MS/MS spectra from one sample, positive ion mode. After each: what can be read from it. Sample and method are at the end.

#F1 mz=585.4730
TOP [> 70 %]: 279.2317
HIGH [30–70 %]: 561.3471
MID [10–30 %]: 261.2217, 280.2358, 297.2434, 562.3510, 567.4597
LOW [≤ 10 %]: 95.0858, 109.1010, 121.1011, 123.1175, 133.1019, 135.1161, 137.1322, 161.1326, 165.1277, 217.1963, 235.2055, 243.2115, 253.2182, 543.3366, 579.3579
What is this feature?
Tentative composition C34H65O7+. tR 7.7 min.
Fragment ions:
  95.0858: C7H11+
  109.1010: C8H13+
  121.1011: C9H13+
  123.1175: C9H15+
  133.1019: C10H13+
  137.1322: C10H17+
  161.1326: C12H17+
  165.1277: C11H17O+
  217.1963: C16H25+
  235.2055: C16H27O+
  243.2115: C18H27+
  261.2217: C18H29O+
  279.2317: C18H31O2+
  297.2434: C18H33O3+

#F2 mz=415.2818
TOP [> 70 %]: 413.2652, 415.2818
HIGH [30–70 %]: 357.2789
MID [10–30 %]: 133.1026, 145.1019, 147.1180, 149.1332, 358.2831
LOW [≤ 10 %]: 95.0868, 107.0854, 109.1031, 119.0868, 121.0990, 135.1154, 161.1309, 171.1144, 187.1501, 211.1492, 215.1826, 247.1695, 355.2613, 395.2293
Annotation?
Ion formula C24H40NaO4+; adduct and structure open. tR 6.5 min.

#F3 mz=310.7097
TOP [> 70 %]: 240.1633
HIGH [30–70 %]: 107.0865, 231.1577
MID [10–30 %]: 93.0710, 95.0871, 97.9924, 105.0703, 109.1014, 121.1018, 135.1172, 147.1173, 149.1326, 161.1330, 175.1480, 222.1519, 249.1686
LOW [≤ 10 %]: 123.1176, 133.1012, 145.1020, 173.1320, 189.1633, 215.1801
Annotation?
Small ions: 109.1014 C8H13+, 107.0865 C8H11+, 105.0703 C8H9+. tR 7.7 min.

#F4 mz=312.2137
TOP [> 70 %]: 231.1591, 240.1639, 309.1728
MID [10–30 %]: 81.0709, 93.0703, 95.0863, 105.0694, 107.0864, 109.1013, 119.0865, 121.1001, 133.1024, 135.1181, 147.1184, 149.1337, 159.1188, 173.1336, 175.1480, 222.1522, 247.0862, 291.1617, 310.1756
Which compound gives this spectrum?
Small ions: 109.1013 C8H13+, 107.0864 C8H11+, 105.0694 C8H9+, 95.0863 C7H11+, 93.0703 C7H9+. tR 7.7 min.

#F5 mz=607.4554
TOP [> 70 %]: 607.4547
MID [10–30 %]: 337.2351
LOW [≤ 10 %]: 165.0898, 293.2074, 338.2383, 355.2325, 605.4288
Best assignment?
Tentative composition C34H64NaO7+. tR 7.7 min.
Fragment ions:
  165.0898: C8H14NaO2+
  337.2351: C18H34NaO4+
  607.4547: C34H64NaO7+ (precursor)

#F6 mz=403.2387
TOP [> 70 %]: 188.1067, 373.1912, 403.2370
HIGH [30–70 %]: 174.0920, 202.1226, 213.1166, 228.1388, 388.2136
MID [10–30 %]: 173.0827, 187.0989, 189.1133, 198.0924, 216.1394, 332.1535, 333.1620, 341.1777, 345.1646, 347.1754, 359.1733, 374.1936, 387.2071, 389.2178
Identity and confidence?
Tentative formulas, best first: C26H31N2O2+ 0.62. The first would be C26H30N2O2 as [M+H]+. Assuming C26H31N2O2+: fragment formulas: 387.2071 C25H27N2O2+, 373.1912 C24H25N2O2+, 347.1754 C22H23N2O2+, 333.1620 C21H21N2O2+, 228.1388 C15H18NO+, 216.1394 C14H18NO+, 202.1226 C13H16NO+, 198.0924 C13H12NO+, 188.1067 C12H14NO+, 174.0920 C11H12NO+. Precursor loses C4H8 to 347.1754. tR 8.0 min.

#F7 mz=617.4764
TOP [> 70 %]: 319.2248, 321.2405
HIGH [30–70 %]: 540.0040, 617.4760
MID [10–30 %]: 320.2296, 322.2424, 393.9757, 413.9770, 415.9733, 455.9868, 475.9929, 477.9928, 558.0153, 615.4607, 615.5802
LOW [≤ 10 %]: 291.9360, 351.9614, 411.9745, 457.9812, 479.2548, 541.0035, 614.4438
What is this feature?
Tentative composition C36H66NaO6+. A better scan would help confirm this. tR 8.9 min.

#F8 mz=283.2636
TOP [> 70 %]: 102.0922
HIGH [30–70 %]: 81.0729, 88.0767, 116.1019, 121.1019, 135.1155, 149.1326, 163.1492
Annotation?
Tentative composition C18H35O2+. Some main peaks are unassigned, so the spectrum may be mixed. tR 8.8 min.

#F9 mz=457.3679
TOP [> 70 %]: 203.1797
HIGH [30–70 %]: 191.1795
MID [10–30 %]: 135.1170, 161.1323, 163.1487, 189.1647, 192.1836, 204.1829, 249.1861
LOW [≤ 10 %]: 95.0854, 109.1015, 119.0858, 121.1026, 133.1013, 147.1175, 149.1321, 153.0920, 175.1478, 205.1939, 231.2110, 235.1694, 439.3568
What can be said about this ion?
[M+H]+ of C30H48O3; a weak lead is Oleanolic acid, CC1(C)CCC2(C(=O)O)CCC3(C)C(=CCC4C5(C)CCC(O)C(C)(C)C5CCC43C)C2C1 or something close to it. Class: Prenol lipids. tR 8.0 min.
Possible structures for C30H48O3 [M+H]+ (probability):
  Oleanolic acid, CC1(C)CCC2(C(=O)O)CCC3(C)C(=CCC4C5(C)CCC(O)C(C)(C)C5CCC43C)C2C1 (21%)
  Ursolic acid, CC1CCC2(C(=O)O)CCC3(C)C(=CCC4C5(C)CCC(O)C(C)(C)C5CCC43C)C2C1C (12%)
  Katonic acid, CC1(C(=O)O)CCC2(C)CCC3(C)C(=CCC4C5(C)CCC(O)C(C)(C)C5CCC43C)C2C1 (7%)
  Ursolic acid (Malol), CC1CC(C(=O)O)C2CCC3(C)C(=CCC4C5(C)CCC(O)C(C)(C)C5CCC43C)C2C1C (5%)
  Oleanolic Acid (Caryophyllin), CC1(C)CC(C(=O)O)C2CCC3(C)C(=CCC4C5(C)CCC(O)C(C)(C)C5CCC43C)C2C1 (5%)
  none of these (50%)
Fragment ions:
  95.0854: C7H11+
  109.1015: C8H13+
  119.0858: C9H11+
  133.1013: C10H13+
  135.1170: C10H15+
  147.1175: C11H15+
  149.1321: C11H17+
  153.0920: C9H13O2+
  161.1323: C12H17+
  163.1487: C12H19+
  175.1478: C13H19+
  189.1647: C14H21+
  191.1795: C14H23+
  203.1797: C15H23+
  231.2110: C17H27+
  235.1694: C15H23O2+
  249.1861: C16H25O2+
  439.3568: C30H47O2+ (H2O lost)

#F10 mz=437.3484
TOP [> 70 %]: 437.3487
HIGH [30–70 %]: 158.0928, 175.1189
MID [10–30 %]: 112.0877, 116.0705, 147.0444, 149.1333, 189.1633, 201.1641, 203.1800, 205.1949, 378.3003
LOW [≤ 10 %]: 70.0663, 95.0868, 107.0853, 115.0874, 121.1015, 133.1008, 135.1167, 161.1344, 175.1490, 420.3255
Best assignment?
Likely the lipid FA 18:2 amide of arginine (C24H44N4O3, [M+H]+). tR 6.5 min.
Fragment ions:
  107.0853: C8H11+
  112.0877: C5H10N3+
  115.0874: C5H11N2O+
  116.0705: C5H10NO2+
  121.1015: C9H13+
  133.1008: C10H13+
  135.1167: C10H15+
  147.0444: C9H7O2+
  149.1333: C11H17+
  158.0928: C6H12N3O2+
  175.1189: C6H15N4O2+
  175.1490: C13H19+
  189.1633: C14H21+
  201.1641: C15H21+
  203.1800: C15H23+
  205.1949: C15H25+
  378.3003: C23H40NO3+ (CH5N3 lost)
  437.3487: C24H45N4O3+ (precursor)

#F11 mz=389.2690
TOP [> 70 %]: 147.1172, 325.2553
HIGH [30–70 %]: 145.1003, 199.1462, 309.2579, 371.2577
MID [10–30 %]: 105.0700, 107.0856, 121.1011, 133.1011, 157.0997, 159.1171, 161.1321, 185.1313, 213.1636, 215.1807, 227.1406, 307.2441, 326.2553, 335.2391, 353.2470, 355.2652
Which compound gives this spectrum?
[M+H]+ of C24H36O4; best candidate, uncertain: 3,12-Diketocholanic acid, CC(CCC(=O)O)C1CCC2C3CCC4CC(=O)CCC4(C)C3CC(=O)C12C. tR 6.3 min.
Possible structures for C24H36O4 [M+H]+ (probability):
  3,12-Diketocholanic acid, CC(CCC(=O)O)C1CCC2C3CCC4CC(=O)CCC4(C)C3CC(=O)C12C (67%)
  7,12-Dioxo-5beta-cholan-24-oic acid, CC(CCC(=O)O)C1CCC2C3C(=O)CC4CCCCC4(C)C3CC(=O)C12C (3%)
  none of these (30%)
Fragment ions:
  105.0700: C8H9+
  107.0856: C8H11+
  121.1011: C9H13+
  133.1011: C10H13+
  147.1172: C11H15+
  159.1171: C12H15+
  161.1321: C12H17+
  213.1636: C16H21+
  215.1807: C16H23+
  307.2441: C23H31+ (CH6O4 lost)
  309.2579: C23H33+ (CH4O4 lost)
  335.2391: C24H31O+ (3 H2O lost)
  353.2470: C24H33O2+ (2 H2O lost)
  371.2577: C24H35O3+ (H2O lost)

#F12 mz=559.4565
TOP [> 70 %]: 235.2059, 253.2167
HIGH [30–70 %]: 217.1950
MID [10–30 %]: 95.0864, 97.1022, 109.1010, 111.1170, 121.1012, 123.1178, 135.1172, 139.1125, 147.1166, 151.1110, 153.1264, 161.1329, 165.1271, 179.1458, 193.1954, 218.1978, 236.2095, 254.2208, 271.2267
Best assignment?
Tentative composition C32H63O7+. tR 7.1 min.
Possible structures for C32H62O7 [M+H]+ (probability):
  O=C(O)CCCCCCCCC(O)CCCCCCOC(=O)CCCCCCCCC(O)CCCCCCO (7%)
  O=C(O)CCCCCCCCC(CCCCCCO)OC(=O)CCCCCCCCC(O)CCCCCCO (6%)
  none of these (87%)
Fragment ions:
  95.0864: C7H11+
  97.1022: C7H13+
  109.1010: C8H13+
  111.1170: C8H15+
  121.1012: C9H13+
  123.1178: C9H15+
  135.1172: C10H15+
  139.1125: C9H15O+
  147.1166: C11H15+
  161.1329: C12H17+
  165.1271: C11H17O+
  193.1954: C14H25+
  217.1950: C16H25+
  235.2059: C16H27O+
  253.2167: C16H29O2+
  271.2267: C16H31O3+

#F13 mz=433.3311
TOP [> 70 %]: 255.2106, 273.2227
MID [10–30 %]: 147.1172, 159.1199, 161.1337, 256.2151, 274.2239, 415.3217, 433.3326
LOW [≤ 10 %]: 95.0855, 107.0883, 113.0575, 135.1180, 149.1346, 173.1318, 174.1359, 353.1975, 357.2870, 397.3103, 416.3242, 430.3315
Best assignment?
Tentative composition C27H45O4+. The call may need more than this one scan. tR 7.5 min.
Fragment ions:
  95.0855: C7H11+
  135.1180: C10H15+
  147.1172: C11H15+
  161.1337: C12H17+
  173.1318: C13H17+
  255.2106: C19H27+
  273.2227: C19H29O+
  397.3103: C27H41O2+ (2 H2O lost)
  415.3217: C27H43O3+ (H2O lost)
  433.3326: C27H45O4+ (precursor)

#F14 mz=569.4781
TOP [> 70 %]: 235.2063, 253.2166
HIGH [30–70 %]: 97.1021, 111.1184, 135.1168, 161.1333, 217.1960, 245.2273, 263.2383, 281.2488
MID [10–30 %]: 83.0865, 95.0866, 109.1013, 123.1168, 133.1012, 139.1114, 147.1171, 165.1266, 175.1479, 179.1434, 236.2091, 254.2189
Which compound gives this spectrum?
Tentative formulas, best first: C34H65O6+ 0.86. The first would be C34H64O6 as [M+H]+. Assuming C34H65O6+: main product ions: 281.2488 C18H33O2+, 263.2383 C18H31O+, 253.2166 C16H29O2+, 245.2273 C18H29+, 235.2063 C16H27O+, 217.1960 C16H25+, 179.1434 C12H19O+, 175.1479 C13H19+, 161.1333 C12H17+, 147.1171 C11H15+, 139.1114 C9H15O+, 135.1168 C10H15+, 133.1012 C10H13+, 123.1168 C9H15+, 109.1013 C8H13+, 97.1021 C7H13+, 95.0866 C7H11+, 83.0865 C6H11+. tR 8.6 min.

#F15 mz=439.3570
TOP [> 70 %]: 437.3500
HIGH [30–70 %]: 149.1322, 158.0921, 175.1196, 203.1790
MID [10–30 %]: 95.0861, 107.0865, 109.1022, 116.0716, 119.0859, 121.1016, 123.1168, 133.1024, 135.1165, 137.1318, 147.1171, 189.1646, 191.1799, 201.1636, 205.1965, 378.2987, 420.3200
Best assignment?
Ion formula C30H47O2+; adduct and structure open. tR 6.6 min.
Fragment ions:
  95.0861: C7H11+
  107.0865: C8H11+
  109.1022: C8H13+
  119.0859: C9H11+
  121.1016: C9H13+
  123.1168: C9H15+
  133.1024: C10H13+
  135.1165: C10H15+
  137.1318: C10H17+
  147.1171: C11H15+
  149.1322: C11H17+
  189.1646: C14H21+
  191.1799: C14H23+
  201.1636: C15H21+
  203.1790: C15H23+
  205.1965: C15H25+

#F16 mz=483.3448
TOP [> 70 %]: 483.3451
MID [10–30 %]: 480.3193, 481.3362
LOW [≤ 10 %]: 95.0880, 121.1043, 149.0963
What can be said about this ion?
Tentative composition C29H48NaO4+. A better scan would help confirm this. tR 6.7 min.

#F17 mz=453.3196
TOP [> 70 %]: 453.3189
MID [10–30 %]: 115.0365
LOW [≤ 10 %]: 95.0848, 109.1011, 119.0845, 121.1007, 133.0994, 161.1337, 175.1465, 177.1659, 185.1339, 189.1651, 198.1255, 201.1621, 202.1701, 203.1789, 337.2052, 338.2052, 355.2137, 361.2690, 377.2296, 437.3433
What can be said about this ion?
C24H46NaO6+; most likely C24H46O6 as [M+Na]+. No structure assigned. A better scan would help confirm this. tR 7.2 min.
Fragment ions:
  95.0848: C7H11+
  109.1011: C8H13+
  115.0365: C3H8NaO3+
  121.1007: C9H13+
  161.1337: C12H17+
  189.1651: C14H21+
  203.1789: C15H23+
  453.3189: C24H46NaO6+ (precursor)

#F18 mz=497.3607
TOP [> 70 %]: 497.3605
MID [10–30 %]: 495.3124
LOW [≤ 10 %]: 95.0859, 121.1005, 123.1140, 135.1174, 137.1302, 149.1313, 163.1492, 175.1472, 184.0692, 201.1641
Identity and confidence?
Small ions: 163.1492 C12H19+, 135.1174 C10H15+, 95.0859 C7H11+. tR 6.8 min.

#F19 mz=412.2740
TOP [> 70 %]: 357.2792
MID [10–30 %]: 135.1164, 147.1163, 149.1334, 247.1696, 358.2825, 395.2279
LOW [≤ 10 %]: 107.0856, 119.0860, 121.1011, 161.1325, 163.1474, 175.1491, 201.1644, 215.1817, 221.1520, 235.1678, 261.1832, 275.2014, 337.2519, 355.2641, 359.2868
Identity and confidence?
Small ions: 161.1325 C12H17+, 149.1334 C11H17+, 135.1164 C10H15+, 121.1011 C9H13+, 119.0860 C9H11+, 107.0856 C8H11+. tR 6.4 min.

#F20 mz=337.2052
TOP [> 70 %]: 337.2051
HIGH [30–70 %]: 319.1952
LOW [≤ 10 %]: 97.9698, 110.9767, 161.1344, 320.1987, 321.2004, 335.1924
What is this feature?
Tentative formulas, best first: C18H35Cl2O+ 0.09. Precursor loses H2O to 319.1952. tR 7.1 min.

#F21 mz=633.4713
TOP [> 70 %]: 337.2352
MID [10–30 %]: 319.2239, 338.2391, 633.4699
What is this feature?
C36H66NaO7+; most likely C36H66O7 as [M+Na]+. No structure assigned. tR 8.1 min.
Possible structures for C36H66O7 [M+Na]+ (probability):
  CCCCCC=CCC(O)C(O)CCCCCCCC(=O)OC(CCCCCCCC(=O)O)C(O)CC=CCCCCC (in silico) (6%)
  CCCCCC=CCC(O)C(O)CCCCCCCC(=O)OC(CC=CCCCCC)C(O)CCCCCCCC(=O)O (in silico) (3%)
  CCCCCCC(O)CC=CCCCCCCC(O)C(=O)OC(CCCCCCC=CCC(O)CCCCCC)C(=O)O (in silico) (3%)
  none of these (88%)
Fragment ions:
  319.2239: C18H32NaO3+
  337.2352: C18H34NaO4+
  633.4699: C36H66NaO7+ (precursor)

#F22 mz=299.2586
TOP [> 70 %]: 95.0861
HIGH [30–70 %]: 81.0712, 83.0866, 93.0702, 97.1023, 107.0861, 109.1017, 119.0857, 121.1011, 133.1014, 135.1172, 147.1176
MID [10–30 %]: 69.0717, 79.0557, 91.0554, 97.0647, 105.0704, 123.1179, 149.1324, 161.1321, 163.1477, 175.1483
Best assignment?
C18H35O3+; most likely C18H34O3 as [M+H]+. No structure assigned. tR 7.0 min.
Possible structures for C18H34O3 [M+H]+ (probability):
  FA 18:1+1O, CCCCCCCCC1OC1CCCCCCCC(=O)O (30%)
  10-Oxooctadecanoic acid, CCCCCCCCC(=O)CCCCCCCCC(=O)O (5%)
  12-Oxooctadecanoic acid, CCCCCCC(=O)CCCCCCCCCCC(=O)O (4%)
  none of these (61%)
Fragment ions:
  83.0866: C6H11+
  93.0702: C7H9+
  95.0861: C7H11+
  97.0647: C6H9O+
  97.1023: C7H13+
  105.0704: C8H9+
  107.0861: C8H11+
  109.1017: C8H13+
  119.0857: C9H11+
  121.1011: C9H13+
  123.1179: C9H15+
  133.1014: C10H13+
  135.1172: C10H15+
  147.1176: C11H15+
  149.1324: C11H17+
  161.1321: C12H17+
  163.1477: C12H19+

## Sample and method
Species: Mus musculus
Mass spectrometer: maXis
Preparation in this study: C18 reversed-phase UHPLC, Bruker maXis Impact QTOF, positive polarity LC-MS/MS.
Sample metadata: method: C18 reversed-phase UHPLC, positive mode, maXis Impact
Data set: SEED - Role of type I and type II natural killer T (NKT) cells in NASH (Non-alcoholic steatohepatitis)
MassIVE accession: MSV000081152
